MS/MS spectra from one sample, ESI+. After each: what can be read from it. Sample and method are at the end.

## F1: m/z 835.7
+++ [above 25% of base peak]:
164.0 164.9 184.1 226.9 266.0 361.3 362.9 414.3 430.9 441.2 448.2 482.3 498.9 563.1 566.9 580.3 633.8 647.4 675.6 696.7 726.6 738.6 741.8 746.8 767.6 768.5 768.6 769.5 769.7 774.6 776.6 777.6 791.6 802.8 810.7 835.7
Ion formula probably C47H93N2NaO6P+. Another ion of the same compound would help confirm this. Elutes at 9.3 min.

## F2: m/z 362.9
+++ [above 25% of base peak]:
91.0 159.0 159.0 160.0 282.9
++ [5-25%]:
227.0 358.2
Reads as inorganic or metal-containing ion. (p = 0.65). Elutes at 9.5 min.

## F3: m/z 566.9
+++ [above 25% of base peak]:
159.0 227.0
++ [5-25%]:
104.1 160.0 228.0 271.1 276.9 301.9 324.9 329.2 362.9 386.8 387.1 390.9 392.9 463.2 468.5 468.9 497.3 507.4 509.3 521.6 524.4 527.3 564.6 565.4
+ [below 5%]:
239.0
Reads as inorganic or metal-containing ion. (p = 0.65). Elutes at 9.3 min.

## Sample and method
Sample origin: Homo sapiens
Acquired on: maXis
This injection: material: sputum; extract: ethyl acetate then methanol; clinical group: cystic fibrosis; method: maXis qTOF, positive mode
Data set: 4y longitudinal
MassIVE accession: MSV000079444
